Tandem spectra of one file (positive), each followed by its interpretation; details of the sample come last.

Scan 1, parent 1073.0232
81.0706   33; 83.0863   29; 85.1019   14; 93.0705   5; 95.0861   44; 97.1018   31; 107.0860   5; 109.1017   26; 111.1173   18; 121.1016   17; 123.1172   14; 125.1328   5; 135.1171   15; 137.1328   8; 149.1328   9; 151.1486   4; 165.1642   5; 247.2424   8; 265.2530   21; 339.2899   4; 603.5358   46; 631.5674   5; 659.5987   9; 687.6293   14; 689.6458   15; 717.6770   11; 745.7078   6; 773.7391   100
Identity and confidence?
Best ion formula, uncertain: C69H134NO6+. Observed at 27.4 min. Energy setting: 27.5.
Assigned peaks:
- m/z 81.0706 C6H9+
- m/z 83.0863 C6H11+
- m/z 85.1019 C6H13+
- m/z 93.0705 C7H9+
- m/z 95.0861 C7H11+
- m/z 97.1018 C7H13+
- m/z 107.0860 C8H11+
- m/z 109.1017 C8H13+
- m/z 111.1173 C8H15+
- m/z 125.1328 C9H17+
- m/z 137.1328 C10H17+
- m/z 149.1328 C11H17+
- m/z 151.1486 C11H19+
- m/z 165.1642 C12H21+
- m/z 247.2424 C18H31+
- m/z 265.2530 C18H33O+
- m/z 339.2899 C21H39O3+
- m/z 603.5358 C39H71O4+
- m/z 631.5674 C41H75O4+
- m/z 659.5987 C43H79O4+
- m/z 689.6458 C45H85O4+
- m/z 717.6770 C47H89O4+
- m/z 745.7078 C49H93O4+
- m/z 773.7391 C51H97O4+

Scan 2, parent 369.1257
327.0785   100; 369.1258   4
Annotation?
[M+H]+ of C21H21O4P; best candidate, uncertain: 2-Isopropylphenyl diphenyl phosphate, CC(C)c1ccccc1OP(=O)(Oc1ccccc1)Oc1ccccc1. Likely class: Organic phosphoric acids and derivatives. Estimated probability 0.57. Observed at 27.4 min. Energy setting: 27.5.
Assigned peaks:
- m/z 327.0785 C18H16O4P+
- m/z 369.1258 C21H22O4P+ (precursor)
Ranked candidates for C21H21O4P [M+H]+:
- 0.57 2-Isopropylphenyl diphenyl phosphate, CC(C)c1ccccc1OP(=O)(Oc1ccccc1)Oc1ccccc1
- 0.16 diphenyl (4-propan-2-ylphenyl) phosphate, CC(C)c1ccc(OP(=O)(Oc2ccccc2)Oc2ccccc2)cc1
- 0.27 something else

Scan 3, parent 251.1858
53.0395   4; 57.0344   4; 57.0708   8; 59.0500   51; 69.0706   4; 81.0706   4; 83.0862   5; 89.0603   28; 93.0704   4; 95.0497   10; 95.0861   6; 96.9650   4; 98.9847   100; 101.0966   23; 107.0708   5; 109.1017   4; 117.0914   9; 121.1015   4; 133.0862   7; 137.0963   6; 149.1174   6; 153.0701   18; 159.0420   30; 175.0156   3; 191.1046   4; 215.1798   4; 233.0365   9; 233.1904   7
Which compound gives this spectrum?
Ion C12H27O5+, likely [M+H]+ of C12H26O5; structure open. The spectrum may be mixed. Observed at 27.4 min. Energy setting: 27.5.

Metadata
Organism or sample type: Homo sapiens
MS platform: Thermo Q Exactive Orbitrap
Preparation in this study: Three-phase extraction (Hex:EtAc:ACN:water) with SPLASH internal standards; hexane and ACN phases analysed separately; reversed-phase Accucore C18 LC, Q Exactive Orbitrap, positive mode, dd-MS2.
Extract: hexane phase (neutral lipids)
Clinical group: healthy
Material: adipose tissue
This injection: sample source: Abdominal WAT; extraction phase: HEX
Study: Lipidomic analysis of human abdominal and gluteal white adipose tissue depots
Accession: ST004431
